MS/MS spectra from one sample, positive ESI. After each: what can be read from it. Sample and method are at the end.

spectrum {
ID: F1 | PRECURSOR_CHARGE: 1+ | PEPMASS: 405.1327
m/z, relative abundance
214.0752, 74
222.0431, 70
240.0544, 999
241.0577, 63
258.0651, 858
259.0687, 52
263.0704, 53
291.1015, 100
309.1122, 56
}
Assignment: Tentative formulas, best first: C16H25N2O8S+ (score 0.59, explains 90%); C19H22ClN4O4+ (score 0.11, explains 88%). Under C16H25N2O8S+: main product ions: 309.1122 C11H21N2O6S+, 291.1015 C11H19N2O5S+, 263.0704 C9H15N2O5S+, 258.0651 C7H16NO7S+, 240.0544 C7H14NO6S+, 222.0431 C7H12NO5S+, 214.0752 C6H16NO5S+. It comes off at 2.0 min.

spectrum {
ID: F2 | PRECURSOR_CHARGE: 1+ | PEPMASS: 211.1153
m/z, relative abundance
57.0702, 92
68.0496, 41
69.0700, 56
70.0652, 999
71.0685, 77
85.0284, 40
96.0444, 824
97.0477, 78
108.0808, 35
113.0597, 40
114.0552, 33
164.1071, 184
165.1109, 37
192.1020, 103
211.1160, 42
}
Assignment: Ion formula C11H16NO3+; adduct and structure open. The selected precursor is its M+1 isotope peak. Estimated probability 0.95. It comes off at 2.1 min.

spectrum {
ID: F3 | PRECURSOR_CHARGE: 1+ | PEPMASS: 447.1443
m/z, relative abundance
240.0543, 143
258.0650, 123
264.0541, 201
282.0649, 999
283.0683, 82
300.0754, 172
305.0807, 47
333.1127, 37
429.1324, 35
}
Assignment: Tentative formulas, best first: C18H27N2O9S+ (score 0.14, explains 100%). It comes off at 2.1 min.

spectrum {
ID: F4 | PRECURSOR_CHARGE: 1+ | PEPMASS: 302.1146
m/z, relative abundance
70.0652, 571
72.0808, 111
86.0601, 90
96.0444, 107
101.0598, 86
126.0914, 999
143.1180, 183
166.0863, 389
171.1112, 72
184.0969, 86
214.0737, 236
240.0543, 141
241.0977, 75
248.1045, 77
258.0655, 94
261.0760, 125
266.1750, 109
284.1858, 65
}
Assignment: By mass alone: 126.0914 C7H12NO+, 101.0598 C5H9O2+, 96.0444 C5H6NO+, 86.0601 C4H8NO+, 72.0808 C4H10N+, 70.0652 C4H8N+. Commonly read as 70.0652 (proline immonium), though other structures fit. It comes off at 2.2 min.

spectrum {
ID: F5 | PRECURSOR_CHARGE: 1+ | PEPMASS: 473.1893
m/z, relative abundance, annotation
179.0316, 146, C7H8NaO4+
248.0894, 999, C11H15NNaO4+
249.0927, 71, 
282.0651, 104, 
}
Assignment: Ion formula probably C22H30N2NaO8+. Another ion of the same compound would help confirm this. Estimated probability 0.60. It comes off at 2.2 min.

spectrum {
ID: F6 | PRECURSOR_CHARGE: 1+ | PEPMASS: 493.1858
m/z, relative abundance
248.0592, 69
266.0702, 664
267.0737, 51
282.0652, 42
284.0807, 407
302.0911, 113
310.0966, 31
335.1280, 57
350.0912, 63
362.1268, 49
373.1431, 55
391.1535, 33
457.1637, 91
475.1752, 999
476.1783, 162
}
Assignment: Likely calcium adduct ion: CaC16H39NO11S+. Estimated probability 0.51. It comes off at 2.2 min.

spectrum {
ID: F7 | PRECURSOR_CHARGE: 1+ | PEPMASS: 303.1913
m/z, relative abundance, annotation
70.0653, 999, C4H8N+
72.0809, 124, C4H10N+
86.0601, 96, C4H8NO+
95.0492, 69, C6H7O+
101.0599, 91, C5H9O2+
113.0598, 580, C6H9O2+ loss of C8H18N2O3
126.0914, 503, C7H12NO+ loss of C7H15NO4
143.1180, 165, C7H15N2O+ loss of C7H12O4
163.1117, 55, C11H15O+ loss of C3H12N2O4
171.1129, 66, C8H15N2O2+ loss of C6H12O3
181.0497, 85, 
214.0738, 364, 
226.1075, 279, C11H16NO4+ loss of C3H11NO
240.0543, 86, 
241.0974, 141, 
248.1044, 131, 
258.0651, 77, 
285.1236, 79, 
}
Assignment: Ion formula probably C14H27N2O5+. Estimated probability 0.76. It comes off at 2.2 min.

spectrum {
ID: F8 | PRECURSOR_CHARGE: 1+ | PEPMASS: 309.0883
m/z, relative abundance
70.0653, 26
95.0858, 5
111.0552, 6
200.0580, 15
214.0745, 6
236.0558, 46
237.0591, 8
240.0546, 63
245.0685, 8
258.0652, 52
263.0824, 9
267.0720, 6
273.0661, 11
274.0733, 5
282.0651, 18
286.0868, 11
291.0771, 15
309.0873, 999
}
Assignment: Precursor loses H2O to 291.0771, 2 H2O to 273.0661, CH2O2 to 263.0824. Tentative formulas, best first: C14H14FN2O5+ (score 0.56, explains 79%). The first would be C14H13FN2O5 as [M+H]+. Under C14H14FN2O5+: main product ions: 291.0771 C14H12FN2O4+, 263.0824 C13H12FN2O3+, 236.0558 C11H10NO5+, 111.0552 C5H7N2O+, 95.0858 C7H11+, 70.0653 C4H8N+. It comes off at 2.3 min.

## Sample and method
Source given for the study: Alternaria
MS platform: Q Exactive
Preparation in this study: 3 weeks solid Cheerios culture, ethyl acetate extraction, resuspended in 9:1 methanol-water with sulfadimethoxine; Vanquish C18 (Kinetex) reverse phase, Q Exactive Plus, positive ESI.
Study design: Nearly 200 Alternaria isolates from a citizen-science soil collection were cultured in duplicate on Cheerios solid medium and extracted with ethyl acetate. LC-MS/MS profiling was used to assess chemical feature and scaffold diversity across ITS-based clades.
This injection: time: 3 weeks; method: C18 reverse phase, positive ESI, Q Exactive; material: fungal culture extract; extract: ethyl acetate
Title: Chemical and Genetic Fungal Diversity
Keywords: LCMS, ALTERNARIA
MassIVE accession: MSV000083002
